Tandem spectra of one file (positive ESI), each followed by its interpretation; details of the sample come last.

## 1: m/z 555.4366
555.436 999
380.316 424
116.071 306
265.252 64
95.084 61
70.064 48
Composition C31H59N2O6+; not identified further. This scan alone may not settle the call. Retention 17.4 min.

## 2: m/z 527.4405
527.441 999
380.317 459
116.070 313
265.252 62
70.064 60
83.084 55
Ion formula probably C30H59N2O5+. Retention 17.9 min.

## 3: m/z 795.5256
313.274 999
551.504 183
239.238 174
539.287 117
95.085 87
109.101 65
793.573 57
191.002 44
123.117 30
Probably SQDG 32:0, C41H78O12S, as [M+H]+. Retention 17.8 min.

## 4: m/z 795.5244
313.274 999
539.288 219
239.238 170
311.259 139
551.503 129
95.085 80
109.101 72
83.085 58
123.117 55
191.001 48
Probably SQDG 32:0, C41H78O12S, as [M+H]+. Retention 17.4 min.

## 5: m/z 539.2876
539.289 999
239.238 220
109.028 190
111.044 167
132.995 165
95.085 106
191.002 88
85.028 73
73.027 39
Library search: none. Formula: undetermined. Low-mass fragments fit 109.028 C6H5O2+, 95.085 C7H11+, 85.028 C4H5O2+. Retention 17.8 min.

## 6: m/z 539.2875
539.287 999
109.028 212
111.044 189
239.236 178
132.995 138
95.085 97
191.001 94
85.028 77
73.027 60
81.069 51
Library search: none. Formula: undetermined. Low-mass fragments fit 95.085 C7H11+, 85.028 C4H5O2+, 81.069 C6H9+. Retention 17.6 min.

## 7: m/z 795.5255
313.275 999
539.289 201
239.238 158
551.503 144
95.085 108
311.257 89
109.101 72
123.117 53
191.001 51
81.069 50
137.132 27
Ion formula probably C41H79O12S+. Retention 17.4 min.

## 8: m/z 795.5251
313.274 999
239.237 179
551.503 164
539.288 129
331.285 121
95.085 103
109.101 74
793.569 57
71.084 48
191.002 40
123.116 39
Probably SQDG 32:0, C41H78O12S, as [M+H]+. Retention 17.8 min.

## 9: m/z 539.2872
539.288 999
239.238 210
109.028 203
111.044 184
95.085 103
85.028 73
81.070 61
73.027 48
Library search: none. Formula: undetermined. Low-mass fragments fit 95.085 C7H11+, 85.028 C4H5O2+, 81.070 C6H9+. Retention 18.1 min.

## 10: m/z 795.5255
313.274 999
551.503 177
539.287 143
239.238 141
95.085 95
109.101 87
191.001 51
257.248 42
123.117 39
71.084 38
Probably SQDG 32:0, C41H78O12S, as [M+H]+. Retention 17.6 min.

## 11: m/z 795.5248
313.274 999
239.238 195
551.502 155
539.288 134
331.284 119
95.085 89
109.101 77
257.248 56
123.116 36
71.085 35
Probably SQDG 32:0, C41H78O12S, as [M+H]+. Retention 17.6 min.

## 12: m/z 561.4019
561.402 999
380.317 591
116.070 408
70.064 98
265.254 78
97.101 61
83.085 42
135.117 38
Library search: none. Formula: undetermined. Low-mass fragments fit 116.070 C5H10NO2+, 97.101 C7H13+, 83.085 C6H11+. Retention 17.9 min.

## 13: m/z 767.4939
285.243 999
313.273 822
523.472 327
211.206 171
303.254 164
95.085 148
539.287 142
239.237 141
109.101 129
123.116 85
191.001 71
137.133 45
Composition C39H75O12S+; not identified further. Class: Glycerolipids. Retention 17.1 min.

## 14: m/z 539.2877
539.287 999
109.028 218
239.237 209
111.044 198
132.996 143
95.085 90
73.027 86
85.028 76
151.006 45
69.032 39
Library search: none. Formula: undetermined. Low-mass fragments fit 111.044 C6H7O2+, 109.028 C6H5O2+, 95.085 C7H11+. Retention 17.5 min.

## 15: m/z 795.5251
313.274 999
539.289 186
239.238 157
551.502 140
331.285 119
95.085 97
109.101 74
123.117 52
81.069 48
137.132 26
Probably SQDG 32:0, C41H78O12S, as [M+H]+. Retention 17.5 min.

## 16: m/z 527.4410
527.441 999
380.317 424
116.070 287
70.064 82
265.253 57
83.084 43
Ion formula probably C30H59N2O5+. Retention 17.9 min.

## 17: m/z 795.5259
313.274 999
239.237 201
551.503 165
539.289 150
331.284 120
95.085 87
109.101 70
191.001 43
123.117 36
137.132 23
Probably SQDG 32:0, C41H78O12S, as [M+H]+. Retention 17.6 min.

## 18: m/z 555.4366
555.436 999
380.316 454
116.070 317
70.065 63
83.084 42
Composition C31H59N2O6+; not identified further. This scan alone may not settle the call. Retention 17.1 min.

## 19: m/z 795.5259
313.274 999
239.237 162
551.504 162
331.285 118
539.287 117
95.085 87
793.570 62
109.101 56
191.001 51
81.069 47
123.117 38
Probably SQDG 32:0, C41H78O12S, as [M+H]+. Retention 17.9 min.

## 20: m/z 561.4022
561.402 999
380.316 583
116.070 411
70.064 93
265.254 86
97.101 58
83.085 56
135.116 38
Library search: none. Ranked ion formulas (unconfirmed): C29H58N2O6P+ (78% of fragment height). Low-mass fragments fit 116.070 C5H10NO2+, 97.101 C7H13+, 83.085 C6H11+. Retention 17.8 min.

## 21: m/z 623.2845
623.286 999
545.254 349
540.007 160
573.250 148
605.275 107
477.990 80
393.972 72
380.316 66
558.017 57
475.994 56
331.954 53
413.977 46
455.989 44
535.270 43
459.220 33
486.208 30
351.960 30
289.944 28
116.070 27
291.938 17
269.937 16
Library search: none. Formula: undetermined. Precursor loses H2O to 605.275. Low-mass fragments fit 116.070 C5H10NO2+. Retention 17.7 min.

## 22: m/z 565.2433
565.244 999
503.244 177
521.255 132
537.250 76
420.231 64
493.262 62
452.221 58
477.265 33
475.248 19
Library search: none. Ranked ion formulas (unconfirmed): C29H41O9S+ (100% of fragment height). Precursor loses CO to 537.250. Retention 17.4 min.

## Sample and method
Sample origin: Acanthophora
Instrument: impact II
Preparation in this study: Organic extracts (MeOH; BuOH and EtOAc fractions of Dichothrix) analyzed by LC-MS/MS on a Bruker impact II.
Title: Sea Urchin Feeding studies
Accession: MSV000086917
